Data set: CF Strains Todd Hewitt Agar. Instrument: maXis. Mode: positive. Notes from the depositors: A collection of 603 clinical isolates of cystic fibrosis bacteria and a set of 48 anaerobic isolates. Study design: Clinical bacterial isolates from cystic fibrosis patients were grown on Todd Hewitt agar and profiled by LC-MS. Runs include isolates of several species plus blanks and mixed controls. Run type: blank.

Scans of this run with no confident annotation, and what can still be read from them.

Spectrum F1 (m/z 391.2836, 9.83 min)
(80.9455, 15)
(91.0528, 14) (C7H7+)
(135.0394, 10)
(140.9874, 10)
(149.0222, 100) (C8H5O3+)
(167.0310, 12)
(220.0616, 13)
(281.1745, 11) (C16H25O4+)
(389.2498, 12)
(389.2973, 12)
Interpretation: Likely formula C24H38O4 ([M+H]+, ion C24H39O4+). Class: Benzene and substituted derivatives. Estimated probability 0.86.

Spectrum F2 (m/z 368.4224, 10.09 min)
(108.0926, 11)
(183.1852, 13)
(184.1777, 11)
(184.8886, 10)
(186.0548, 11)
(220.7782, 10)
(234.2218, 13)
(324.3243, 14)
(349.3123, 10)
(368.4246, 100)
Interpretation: Best ion formula, uncertain: C25H54N+. A better scan would help confirm this.

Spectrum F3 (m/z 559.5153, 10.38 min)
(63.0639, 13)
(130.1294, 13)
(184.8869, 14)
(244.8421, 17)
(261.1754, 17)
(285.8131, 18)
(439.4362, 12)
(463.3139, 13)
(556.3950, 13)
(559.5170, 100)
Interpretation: Best ion formula, uncertain: C34H68N2NaO2+. This ion alone may not settle the call.

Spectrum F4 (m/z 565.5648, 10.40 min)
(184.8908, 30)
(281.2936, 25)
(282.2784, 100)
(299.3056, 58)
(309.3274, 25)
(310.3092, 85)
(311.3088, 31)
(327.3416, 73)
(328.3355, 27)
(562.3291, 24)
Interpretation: Best ion formula, uncertain: C36H73N2O2+. Much of the strong signal is not assigned to this ion.

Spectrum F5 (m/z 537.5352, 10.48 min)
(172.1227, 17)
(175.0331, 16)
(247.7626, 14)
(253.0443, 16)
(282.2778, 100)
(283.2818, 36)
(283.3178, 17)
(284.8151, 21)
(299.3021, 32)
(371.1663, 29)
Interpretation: Best ion formula, uncertain: C34H69N2O2+. Much of the strong signal is not assigned to this ion.

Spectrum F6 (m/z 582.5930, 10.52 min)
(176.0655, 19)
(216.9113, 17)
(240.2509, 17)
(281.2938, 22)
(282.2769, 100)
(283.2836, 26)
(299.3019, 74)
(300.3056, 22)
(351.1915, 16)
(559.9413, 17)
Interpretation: The ion is C36H76N3O2+. This ion alone may not settle the call. Much of the strong signal is not assigned to this ion.

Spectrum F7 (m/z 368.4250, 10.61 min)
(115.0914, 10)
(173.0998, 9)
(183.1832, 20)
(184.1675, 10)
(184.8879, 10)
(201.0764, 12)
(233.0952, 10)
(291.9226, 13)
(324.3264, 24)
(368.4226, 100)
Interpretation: Best ion formula, uncertain: C25H54N+. A better scan would help confirm this.

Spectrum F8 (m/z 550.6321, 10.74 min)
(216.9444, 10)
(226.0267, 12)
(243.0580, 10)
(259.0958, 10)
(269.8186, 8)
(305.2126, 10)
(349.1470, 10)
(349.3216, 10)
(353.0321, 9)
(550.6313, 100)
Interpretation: Best ion formula, uncertain: C38H80N+. A better scan would help confirm this.

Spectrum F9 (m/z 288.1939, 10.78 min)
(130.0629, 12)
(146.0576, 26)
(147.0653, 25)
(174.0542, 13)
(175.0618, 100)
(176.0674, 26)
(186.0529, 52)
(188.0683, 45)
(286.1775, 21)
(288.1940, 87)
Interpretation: The ion is C18H26NO2+. A better scan would help confirm this.

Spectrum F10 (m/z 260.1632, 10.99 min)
(104.0527, 7)
(146.0589, 34) (C9H8NO+)
(147.0661, 41)
(148.0690, 8)
(175.0616, 100)
(176.0665, 13)
(188.0704, 36) (C11H10NO2+ (C5H12 lost))
(189.0751, 9)
(258.1419, 7)
(260.1625, 57) (C16H22NO2+ precursor)
Interpretation: [M+H]+ of C16H21NO2; probably 2-heptyl-3-hydroxy-4(1H)-Quinolone, CCCCCCCc1nc2ccccc2c(O)c1O or a near isomer. A better scan would help confirm this. Estimated probability 0.70.
Candidates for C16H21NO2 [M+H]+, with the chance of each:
  2-heptyl-3-hydroxy-4(1H)-Quinolone, CCCCCCCc1nc2ccccc2c(O)c1O (0.38)
  none of these (0.62)

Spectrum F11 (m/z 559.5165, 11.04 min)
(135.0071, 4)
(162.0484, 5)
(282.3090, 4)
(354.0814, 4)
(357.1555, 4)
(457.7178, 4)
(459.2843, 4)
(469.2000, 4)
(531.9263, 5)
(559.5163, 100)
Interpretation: Best ion formula, uncertain: C34H68N2NaO2+. This ion alone may not settle the call.

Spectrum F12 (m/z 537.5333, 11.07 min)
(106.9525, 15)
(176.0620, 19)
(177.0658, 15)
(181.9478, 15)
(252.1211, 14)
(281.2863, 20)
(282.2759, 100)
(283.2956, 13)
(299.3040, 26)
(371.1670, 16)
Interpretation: Best ion formula, uncertain: C34H69N2O2+. A better scan would help confirm this.

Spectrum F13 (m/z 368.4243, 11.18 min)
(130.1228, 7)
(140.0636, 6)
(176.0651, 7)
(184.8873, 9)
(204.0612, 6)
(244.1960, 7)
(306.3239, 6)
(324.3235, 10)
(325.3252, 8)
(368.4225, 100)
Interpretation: Best ion formula, uncertain: C25H54N+. A better scan would help confirm this.

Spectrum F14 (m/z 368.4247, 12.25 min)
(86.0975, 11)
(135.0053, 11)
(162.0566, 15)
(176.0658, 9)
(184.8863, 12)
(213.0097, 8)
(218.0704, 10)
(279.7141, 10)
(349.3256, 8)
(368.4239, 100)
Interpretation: Best ion formula, uncertain: C25H54N+. A better scan would help confirm this.

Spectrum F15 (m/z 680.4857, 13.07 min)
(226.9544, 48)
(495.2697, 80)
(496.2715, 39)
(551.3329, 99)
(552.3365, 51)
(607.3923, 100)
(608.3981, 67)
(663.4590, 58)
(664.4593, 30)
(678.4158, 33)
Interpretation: Best ion formula, uncertain: C42H67NO4P+. A better scan would help confirm this.

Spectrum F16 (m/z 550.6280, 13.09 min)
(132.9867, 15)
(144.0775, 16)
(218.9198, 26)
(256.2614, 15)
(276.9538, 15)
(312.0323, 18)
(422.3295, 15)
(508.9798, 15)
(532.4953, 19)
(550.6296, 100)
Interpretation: Best ion formula, uncertain: C38H80N+. Much of the strong signal is not assigned to this ion.

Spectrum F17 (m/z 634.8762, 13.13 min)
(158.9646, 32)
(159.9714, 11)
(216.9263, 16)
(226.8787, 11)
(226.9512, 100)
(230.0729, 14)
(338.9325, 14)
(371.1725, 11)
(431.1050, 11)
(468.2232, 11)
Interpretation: Reads as inorganic or metal-containing ion. A better scan would help confirm this. Estimated probability 0.77.

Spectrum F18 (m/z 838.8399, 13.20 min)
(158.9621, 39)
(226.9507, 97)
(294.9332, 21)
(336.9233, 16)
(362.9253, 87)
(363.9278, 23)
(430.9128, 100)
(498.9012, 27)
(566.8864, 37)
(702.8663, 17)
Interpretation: Probably not a sample metabolite as such: salt cluster ion, C12H12O24Na13+. A better scan would help confirm this. Estimated probability 0.70.

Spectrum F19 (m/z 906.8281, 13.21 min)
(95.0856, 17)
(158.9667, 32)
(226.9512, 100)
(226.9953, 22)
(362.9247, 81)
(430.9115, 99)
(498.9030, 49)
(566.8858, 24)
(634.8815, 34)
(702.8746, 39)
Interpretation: No confident formula. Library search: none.
